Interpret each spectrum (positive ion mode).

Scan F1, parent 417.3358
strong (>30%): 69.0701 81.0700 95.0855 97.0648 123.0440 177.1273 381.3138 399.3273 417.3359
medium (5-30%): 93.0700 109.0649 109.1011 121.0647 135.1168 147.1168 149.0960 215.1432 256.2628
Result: Likely formula C27H44O3 ([M+H]+, ion C27H45O3+). Likely class: Steroids and steroid derivatives. Retention time: 6.5 min.
Fragment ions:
- 69.0701 = C5H9+
- 81.0700 = C6H9+
- 93.0700 = C7H9+
- 95.0855 = C7H11+
- 97.0648 = C6H9O+
- 109.0649 = C7H9O+
- 109.1011 = C8H13+
- 121.0647 = C8H9O+
- 123.0440 = C7H7O2+
- 135.1168 = C10H15+
- 147.1168 = C11H15+
- 149.0960 = C10H13O+
- 177.1273 = C12H17O+
- 215.1432 = C15H19O+
- 381.3138 = C27H41O+ (2 H2O lost)
- 417.3359 = C27H45O3+ (precursor)
Structure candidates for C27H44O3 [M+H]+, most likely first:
- 7alpha,26-dihydroxycholest-4-en-3-one, CC(CO)CCCC(C)C1CCC2C3C(O)CC4=CC(=O)CCC4(C)C3CCC12C, p=0.25
- 7alpha,25-dihydroxy-4-cholesten-3-one, CC(CCCC(C)(C)O)C1CCC2C3C(O)CC4=CC(=O)CCC4(C)C3CCC12C, p=0.05
- CC12CCC(=O)C=C1CC(CCCCCCCO)C1C2CCC2(C)C1CCC2(C)O, p=0.04
- 7alpha,24-dihydroxycholest-4-en-3-one, CC(C)C(O)CCC(C)C1CCC2C3C(O)CC4=CC(=O)CCC4(C)C3CCC12C, p=0.03
- something else, p=0.63

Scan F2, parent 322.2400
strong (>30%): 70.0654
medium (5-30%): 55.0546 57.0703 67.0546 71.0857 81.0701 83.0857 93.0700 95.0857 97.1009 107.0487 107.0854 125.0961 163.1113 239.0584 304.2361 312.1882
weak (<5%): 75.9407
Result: Fragments with one fitting formula: 107.0854 C8H11+, 97.1009 C7H13+, 95.0857 C7H11+, 93.0700 C7H9+, 83.0857 C6H11+, 81.0701 C6H9+, 71.0857 C5H11+, 70.0654 C4H8N+, 67.0546 C5H7+, 57.0703 C4H9+, 55.0546 C4H7+. Commonly read as 70.0654 (proline immonium), though other structures fit. Candidate ion formulas, none certain: C16H36NO3S+ 0.24. Retention time: 7.0 min.

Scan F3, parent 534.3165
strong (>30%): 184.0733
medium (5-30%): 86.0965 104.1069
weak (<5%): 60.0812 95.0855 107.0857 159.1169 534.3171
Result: A weak lead: PC 18:2, C26H48NO8P, [M+H]+. Retention time: 5.1 min.
Fragment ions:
- 86.0965 = C5H12N+
- 104.1069 = C5H14NO+
- 184.0733 = C5H15NO4P+
- 534.3171 = C26H49NO8P+ (precursor)

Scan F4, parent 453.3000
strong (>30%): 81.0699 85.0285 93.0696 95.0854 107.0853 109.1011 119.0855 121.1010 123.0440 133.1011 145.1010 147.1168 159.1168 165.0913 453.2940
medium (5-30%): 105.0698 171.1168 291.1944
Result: Candidate ion formulas, none certain: C29H41O4+ 0.68. Top candidate: [M+H]+ of C29H40O4. Assuming C29H41O4+: assigned ions: 291.1944 C18H27O3+, 171.1168 C13H15+, 165.0913 C10H13O2+, 159.1168 C12H15+, 147.1168 C11H15+, 145.1010 C11H13+, 133.1011 C10H13+, 123.0440 C7H7O2+, 121.1010 C9H13+, 119.0855 C9H11+, 109.1011 C8H13+, 107.0853 C8H11+, 105.0698 C8H9+, 95.0854 C7H11+, 93.0696 C7H9+, 85.0285 C4H5O2+, 81.0699 C6H9+. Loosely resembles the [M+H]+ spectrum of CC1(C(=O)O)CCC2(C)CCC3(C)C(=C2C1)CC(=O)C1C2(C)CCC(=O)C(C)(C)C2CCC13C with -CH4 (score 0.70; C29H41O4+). Retention time: 4.6 min.

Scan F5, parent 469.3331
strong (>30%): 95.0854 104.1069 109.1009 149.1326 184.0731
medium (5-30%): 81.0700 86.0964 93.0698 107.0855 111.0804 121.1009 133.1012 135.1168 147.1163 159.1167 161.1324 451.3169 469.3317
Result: Fragments with one fitting formula: 161.1324 C12H17+, 159.1167 C12H15+, 149.1326 C11H17+, 147.1163 C11H15+, 135.1168 C10H15+, 133.1012 C10H13+, 121.1009 C9H13+, 111.0804 C7H11O+, 109.1009 C8H13+, 107.0855 C8H11+, 104.1069 C5H14NO+, 95.0854 C7H11+, 93.0698 C7H9+, 86.0964 C5H12N+, 81.0700 C6H9+. Commonly read as 104.1069 (choline), though other structures fit. Retention time: 5.7 min.

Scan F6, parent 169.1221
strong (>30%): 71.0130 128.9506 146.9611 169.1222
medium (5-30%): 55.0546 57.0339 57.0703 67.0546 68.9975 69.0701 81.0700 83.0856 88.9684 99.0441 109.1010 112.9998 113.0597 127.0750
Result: Likely formula C10H16O2 ([M+H]+, ion C10H17O2+). Retention time: 7.1 min.
Fragment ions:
- 55.0546 = C4H7+
- 57.0339 = C3H5O+
- 57.0703 = C4H9+
- 67.0546 = C5H7+
- 68.9975 = C3HO2+
- 69.0701 = C5H9+
- 71.0130 = C3H3O2+ (C7H14 lost)
- 81.0700 = C6H9+ (C4H8O2 lost)
- 83.0856 = C6H11+ (C4H6O2 lost)
- 99.0441 = C5H7O2+ (C5H10 lost)
- 109.1010 = C8H13+ (C2H4O2 lost)
- 113.0597 = C6H9O2+ (C4H8 lost)
- 127.0750 = C7H11O2+ (C3H6 lost)
- 169.1222 = C10H17O2+ (precursor)
Structure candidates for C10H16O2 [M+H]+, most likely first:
- dec-1-ene-1,3-dione, CCCCCCCC(=O)C=C=O, p=0.16
- 4-heptyloxet-2-one, CCCCCCCC1=CC(=O)O1, p=0.04
- 3-octylideneoxiran-2-one, CCCCCCCC=C1OC1=O, p=0.03
- something else, p=0.77

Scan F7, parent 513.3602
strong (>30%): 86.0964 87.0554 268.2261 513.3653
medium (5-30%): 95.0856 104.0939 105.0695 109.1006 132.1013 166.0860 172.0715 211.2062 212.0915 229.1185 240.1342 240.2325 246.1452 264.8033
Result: Fragments with one fitting formula: 172.0715 C6H10N3O3+, 109.1006 C8H13+, 105.0695 C8H9+, 95.0856 C7H11+, 87.0554 C3H7N2O+, 86.0964 C5H12N+. Commonly read as 86.0964 (leucine or isoleucine immonium), though other structures fit. Retention time: 6.3 min.

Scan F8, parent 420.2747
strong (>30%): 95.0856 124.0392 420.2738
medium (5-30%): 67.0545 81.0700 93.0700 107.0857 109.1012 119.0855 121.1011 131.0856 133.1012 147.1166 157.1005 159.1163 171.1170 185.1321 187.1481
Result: Tentative composition C24H38NO5+. This scan alone may not settle the call. Retention time: 4.6 min.
Fragment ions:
- 67.0545 = C5H7+
- 81.0700 = C6H9+
- 93.0700 = C7H9+
- 95.0856 = C7H11+
- 107.0857 = C8H11+
- 109.1012 = C8H13+
- 119.0855 = C9H11+
- 121.1011 = C9H13+
- 124.0392 = C6H6NO2+
- 131.0856 = C10H11+
- 133.1012 = C10H13+
- 147.1166 = C11H15+
- 157.1005 = C12H13+
- 159.1163 = C12H15+
- 171.1170 = C13H15+
- 185.1321 = C14H17+
- 187.1481 = C14H19+
- 420.2738 = C24H38NO5+ (precursor)

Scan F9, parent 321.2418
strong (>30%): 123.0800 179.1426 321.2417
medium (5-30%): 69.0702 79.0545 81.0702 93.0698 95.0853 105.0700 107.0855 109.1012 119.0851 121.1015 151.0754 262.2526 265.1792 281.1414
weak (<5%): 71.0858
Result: Likely formula C20H32O3 ([M+H]+, ion C20H33O3+). Retention time: 6.4 min.
Fragment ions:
- 69.0702 = C5H9+
- 71.0858 = C5H11+
- 79.0545 = C6H7+
- 81.0702 = C6H9+
- 93.0698 = C7H9+
- 95.0853 = C7H11+
- 105.0700 = C8H9+
- 107.0855 = C8H11+
- 109.1012 = C8H13+
- 119.0851 = C9H11+
- 121.1015 = C9H13+
- 123.0800 = C8H11O+
- 151.0754 = C9H11O2+
- 179.1426 = C12H19O+
- 265.1792 = C16H25O3+ (C4H8 lost)
- 321.2417 = C20H33O3+ (precursor)

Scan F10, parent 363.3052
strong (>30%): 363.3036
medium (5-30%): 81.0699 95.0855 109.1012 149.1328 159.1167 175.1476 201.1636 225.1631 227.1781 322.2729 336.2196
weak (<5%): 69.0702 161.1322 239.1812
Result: Fragments with one fitting formula: 161.1322 C12H17+, 159.1167 C12H15+, 149.1328 C11H17+, 109.1012 C8H13+, 95.0855 C7H11+, 81.0699 C6H9+, 69.0702 C5H9+. Retention time: 7.3 min.

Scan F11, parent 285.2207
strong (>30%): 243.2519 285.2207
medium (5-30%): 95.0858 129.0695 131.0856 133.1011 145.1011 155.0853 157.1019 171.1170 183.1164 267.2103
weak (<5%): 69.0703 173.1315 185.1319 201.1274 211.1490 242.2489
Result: Composition C20H29O+; not identified further. This scan alone may not settle the call. Retention time: 7.2 min.
Fragment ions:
- 69.0703 = C5H9+
- 95.0858 = C7H11+
- 129.0695 = C10H9+
- 131.0856 = C10H11+
- 133.1011 = C10H13+
- 145.1011 = C11H13+
- 155.0853 = C12H11+
- 157.1019 = C12H13+
- 171.1170 = C13H15+
- 173.1315 = C13H17+
- 183.1164 = C14H15+
- 185.1319 = C14H17+
- 201.1274 = C14H17O+ (C6H12 lost)
- 211.1490 = C16H19+ (C4H10O lost)
- 267.2103 = C20H27+ (H2O lost)
- 285.2207 = C20H29O+ (precursor)
Structure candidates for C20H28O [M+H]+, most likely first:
- Dehydroabietal, CC(C)c1ccc2c(c1)CCC1C(C)(C=O)CCCC21C, p=0.10
- 3,4-didehydro retinol, CC(C=CC1=C(C)C=CCC1(C)C)=CC=CC(C)=CCO, p=0.05
- something else, p=0.85

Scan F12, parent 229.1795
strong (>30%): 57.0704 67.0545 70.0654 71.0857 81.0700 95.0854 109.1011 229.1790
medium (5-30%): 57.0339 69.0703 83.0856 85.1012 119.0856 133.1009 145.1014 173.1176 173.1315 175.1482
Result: Mass differences fit 3 H2O to 175.1482, C4H8 to 173.1176. Fragments with one fitting formula: 173.1176 C9H17O3+, 109.1011 C8H13+, 95.0854 C7H11+, 85.1012 C6H13+, 83.0856 C6H11+, 81.0700 C6H9+, 71.0857 C5H11+, 69.0703 C5H9+, 67.0545 C5H7+, 57.0704 C4H9+, 57.0339 C3H5O+. Retention time: 4.8 min.

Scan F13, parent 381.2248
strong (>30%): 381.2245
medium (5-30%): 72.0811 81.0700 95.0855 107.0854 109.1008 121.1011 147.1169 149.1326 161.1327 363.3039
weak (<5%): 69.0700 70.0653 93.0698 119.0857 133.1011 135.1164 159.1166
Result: Fragments with one fitting formula: 161.1327 C12H17+, 159.1166 C12H15+, 149.1326 C11H17+, 147.1169 C11H15+, 135.1164 C10H15+, 133.1011 C10H13+, 121.1011 C9H13+, 119.0857 C9H11+, 109.1008 C8H13+, 107.0854 C8H11+, 95.0855 C7H11+, 93.0698 C7H9+, 81.0700 C6H9+, 72.0811 C4H10N+, 70.0653 C4H8N+, 69.0700 C5H9+. Commonly read as 70.0653 (proline immonium), though other structures fit. Retention time: 5.3 min.

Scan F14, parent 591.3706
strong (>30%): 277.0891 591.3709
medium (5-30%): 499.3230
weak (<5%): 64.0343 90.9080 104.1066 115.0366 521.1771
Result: Candidate ion formulas, none certain: C28H56NaO11+ 0.48. Retention time: 6.2 min.

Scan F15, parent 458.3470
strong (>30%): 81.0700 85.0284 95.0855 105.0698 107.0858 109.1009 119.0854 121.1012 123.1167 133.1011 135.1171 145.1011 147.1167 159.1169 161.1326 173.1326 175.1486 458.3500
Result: Composition C25H48NO6+; not identified further. Likely class: Fatty Acyls. This scan alone may not settle the call. Retention time: 4.7 min.
Fragment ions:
- 81.0700 = C6H9+
- 85.0284 = C4H5O2+
- 95.0855 = C7H11+
- 105.0698 = C8H9+
- 107.0858 = C8H11+
- 109.1009 = C8H13+
- 119.0854 = C9H11+
- 121.1012 = C9H13+
- 123.1167 = C9H15+
- 133.1011 = C10H13+
- 135.1171 = C10H15+
- 145.1011 = C11H13+
- 147.1167 = C11H15+
- 159.1169 = C12H15+
- 161.1326 = C12H17+
- 173.1326 = C13H17+
- 175.1486 = C13H19+
- 458.3500 = C25H48NO6+ (precursor)

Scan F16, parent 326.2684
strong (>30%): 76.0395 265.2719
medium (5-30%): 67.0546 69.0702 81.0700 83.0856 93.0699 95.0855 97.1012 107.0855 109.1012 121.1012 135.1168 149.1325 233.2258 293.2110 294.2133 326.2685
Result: Probably FA 17:1 amide of glycine, C19H35NO3, as [M+H]+. Retention time: 6.8 min.
Fragment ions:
- 67.0546 = C5H7+
- 69.0702 = C5H9+
- 76.0395 = C2H6NO2+
- 81.0700 = C6H9+
- 83.0856 = C6H11+
- 93.0699 = C7H9+
- 95.0855 = C7H11+
- 97.1012 = C7H13+
- 107.0855 = C8H11+
- 109.1012 = C8H13+
- 121.1012 = C9H13+
- 135.1168 = C10H15+
- 149.1325 = C11H17+
- 233.2258 = C17H29+ (C2H7NO3 lost)
- 326.2685 = C19H36NO3+ (precursor)

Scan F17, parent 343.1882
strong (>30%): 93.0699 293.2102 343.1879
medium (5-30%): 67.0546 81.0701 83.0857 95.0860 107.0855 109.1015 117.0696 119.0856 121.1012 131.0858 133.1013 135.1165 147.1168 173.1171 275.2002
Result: Fragments with one fitting formula: 173.1171 C9H17O3+, 147.1168 C11H15+, 135.1165 C10H15+, 133.1013 C10H13+, 131.0858 C10H11+, 121.1012 C9H13+, 119.0856 C9H11+, 117.0696 C9H9+, 109.1015 C8H13+, 107.0855 C8H11+, 95.0860 C7H11+, 93.0699 C7H9+, 83.0857 C6H11+, 81.0701 C6H9+, 67.0546 C5H7+. Retention time: 6.1 min.

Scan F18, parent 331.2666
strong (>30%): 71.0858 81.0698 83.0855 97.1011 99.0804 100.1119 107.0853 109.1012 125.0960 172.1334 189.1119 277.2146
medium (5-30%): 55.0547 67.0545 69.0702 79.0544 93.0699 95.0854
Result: Fragments with one fitting formula: 125.0960 C8H13O+, 109.1012 C8H13+, 107.0853 C8H11+, 100.1119 C6H14N+, 99.0804 C6H11O+, 97.1011 C7H13+, 95.0854 C7H11+, 93.0699 C7H9+, 83.0855 C6H11+, 81.0698 C6H9+, 79.0544 C6H7+, 71.0858 C5H11+, 69.0702 C5H9+, 67.0545 C5H7+, 55.0547 C4H7+. Retention time: 5.6 min.

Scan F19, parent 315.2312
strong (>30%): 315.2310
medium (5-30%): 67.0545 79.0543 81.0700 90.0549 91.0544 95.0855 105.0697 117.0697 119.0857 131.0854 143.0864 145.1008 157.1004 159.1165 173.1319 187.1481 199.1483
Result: A weak lead: FA 20:5;O methyl ester, C21H32O3, [M+H-H2O]+. Retention time: 7.1 min.
Fragment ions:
- 67.0545 = C5H7+
- 79.0543 = C6H7+
- 81.0700 = C6H9+
- 91.0544 = C7H7+
- 95.0855 = C7H11+
- 105.0697 = C8H9+
- 117.0697 = C9H9+
- 119.0857 = C9H11+
- 131.0854 = C10H11+
- 143.0864 = C11H11+
- 145.1008 = C11H13+
- 157.1004 = C12H13+
- 159.1165 = C12H15+
- 173.1319 = C13H17+
- 187.1481 = C14H19+
- 199.1483 = C15H19+
- 315.2310 = C21H31O2+ (precursor)

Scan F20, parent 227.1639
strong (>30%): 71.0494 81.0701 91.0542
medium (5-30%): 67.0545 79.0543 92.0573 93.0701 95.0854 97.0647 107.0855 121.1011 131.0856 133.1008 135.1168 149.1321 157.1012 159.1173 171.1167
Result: Likely formula C13H22O3 ([M+H]+, ion C13H23O3+). Retention time: 5.1 min.
Fragment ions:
- 67.0545 = C5H7+
- 71.0494 = C4H7O+
- 79.0543 = C6H7+
- 81.0701 = C6H9+
- 91.0542 = C7H7+
- 93.0701 = C7H9+
- 95.0854 = C7H11+
- 97.0647 = C6H9O+
- 107.0855 = C8H11+
- 121.1011 = C9H13+
- 131.0856 = C10H11+ (C3H12O3 lost)
- 133.1008 = C10H13+ (C3H10O3 lost)
- 135.1168 = C10H15+ (C3H8O3 lost)
- 149.1321 = C11H17+ (C2H6O3 lost)
- 157.1012 = C12H13+ (CH10O3 lost)
- 159.1173 = C12H15+ (CH8O3 lost)

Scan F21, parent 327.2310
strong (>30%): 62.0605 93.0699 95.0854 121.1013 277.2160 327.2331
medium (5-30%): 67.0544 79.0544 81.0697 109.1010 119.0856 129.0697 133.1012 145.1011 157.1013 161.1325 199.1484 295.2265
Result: Composition C22H31O2+; not identified further. Retention time: 6.4 min.
Fragment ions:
- 67.0544 = C5H7+
- 79.0544 = C6H7+
- 81.0697 = C6H9+
- 93.0699 = C7H9+
- 95.0854 = C7H11+
- 109.1010 = C8H13+
- 119.0856 = C9H11+
- 121.1013 = C9H13+
- 129.0697 = C10H9+
- 133.1012 = C10H13+
- 145.1011 = C11H13+
- 157.1013 = C12H13+
- 161.1325 = C12H17+
- 199.1484 = C15H19+
- 277.2160 = C18H29O2+ (C4H2 lost)
- 327.2331 = C22H31O2+ (precursor)

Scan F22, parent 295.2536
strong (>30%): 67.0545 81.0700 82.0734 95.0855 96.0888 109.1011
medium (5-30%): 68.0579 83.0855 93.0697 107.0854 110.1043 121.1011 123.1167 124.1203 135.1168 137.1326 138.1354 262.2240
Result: Fragments with one fitting formula: 95.0855 C7H11+, 93.0697 C7H9+, 83.0855 C6H11+, 81.0700 C6H9+, 67.0545 C5H7+. Retention time: 7.3 min.

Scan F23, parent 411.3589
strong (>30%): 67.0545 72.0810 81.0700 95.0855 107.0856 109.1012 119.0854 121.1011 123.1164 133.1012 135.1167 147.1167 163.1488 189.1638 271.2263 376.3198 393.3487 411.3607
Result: Mass differences fit H2O to 393.3487. Candidate ion formulas, none certain: C24H47N2O3+ 0.77. Top candidate: [M+H]+ of C24H46N2O3. Assuming C24H47N2O3+: main product ions: 393.3487 C24H45N2O2+, 376.3198 C24H42NO2+, 271.2263 C16H31O3+, 189.1638 C14H21+, 163.1488 C12H19+, 147.1167 C11H15+, 135.1167 C10H15+, 133.1012 C10H13+, 123.1164 C9H15+, 121.1011 C9H13+, 119.0854 C9H11+, 109.1012 C8H13+, 107.0856 C8H11+, 95.0855 C7H11+, 81.0700 C6H9+, 72.0810 C4H10N+, 67.0545 C5H7+. Retention time: 5.2 min.

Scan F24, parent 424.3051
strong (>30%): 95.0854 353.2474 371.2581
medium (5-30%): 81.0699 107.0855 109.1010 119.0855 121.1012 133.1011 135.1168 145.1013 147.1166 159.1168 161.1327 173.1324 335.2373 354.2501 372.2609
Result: Tentatively 3-Dehydrocholic acid, CC(CCC(=O)O)C1CCC2C3C(O)CC4CC(=O)CCC4(C)C3CC(O)C12C (C24H38O5, [M+NH4]+). Likely class: Steroids and steroid derivatives. Retention time: 4.8 min.
Fragment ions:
- 81.0699 = C6H9+
- 95.0854 = C7H11+
- 107.0855 = C8H11+
- 109.1010 = C8H13+
- 119.0855 = C9H11+
- 121.1012 = C9H13+
- 133.1011 = C10H13+
- 135.1168 = C10H15+
- 145.1013 = C11H13+
- 147.1166 = C11H15+
- 159.1168 = C12H15+
- 161.1327 = C12H17+
- 173.1324 = C13H17+
- 335.2373 = C24H31O+ (H11NO4 lost)
- 353.2474 = C24H33O2+ (H9NO3 lost)
- 371.2581 = C24H35O3+ (2 H2O + NH3 lost)
Structure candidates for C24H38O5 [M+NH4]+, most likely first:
- 3-Dehydrocholic acid, CC(CCC(=O)O)C1CCC2C3C(O)CC4CC(=O)CCC4(C)C3CC(O)C12C, p=0.51
- 6alpha,7alpha-Dihydroxy-3-oxo-5beta-cholan-24-oic Acid, CC(CCC(=O)O)C1CCC2C3C(O)C(O)C4CC(=O)CCC4(C)C3CCC12C, p=0.06
- 6beta,12alpha-Dihydroxy-3-oxo-5beta-cholan-24-oic Acid, CC(CCC(=O)O)C1CCC2C3CC(O)C4CC(=O)CCC4(C)C3CC(O)C12C, p=0.05
- CC(CCC(=O)O)C1CCC2C3CCC4CC(O)CC(=O)C4(C)C3CC(O)C12C, p=0.05
- something else, p=0.33

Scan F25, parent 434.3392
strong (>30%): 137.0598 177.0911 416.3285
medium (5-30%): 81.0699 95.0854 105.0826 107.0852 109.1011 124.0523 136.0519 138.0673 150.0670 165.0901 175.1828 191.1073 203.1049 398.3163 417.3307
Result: Mass differences fit H2O to 416.3285. Fragments with one fitting formula: 109.1011 C8H13+, 107.0852 C8H11+, 95.0854 C7H11+, 81.0699 C6H9+. Candidate ion formulas, none certain: C23H49NO4P+ 0.23. Retention time: 7.3 min.

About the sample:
Organism: Homo sapiens
Mass spectrometer: Q Exactive
Study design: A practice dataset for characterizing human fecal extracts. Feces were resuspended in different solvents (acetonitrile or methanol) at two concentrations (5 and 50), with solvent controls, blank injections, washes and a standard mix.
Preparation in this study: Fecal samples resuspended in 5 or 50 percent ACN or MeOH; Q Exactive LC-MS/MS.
Run details: material: feces; extract: 50% methanol
Data set: Fecal characterization test dataset
Tags: feces
Accession: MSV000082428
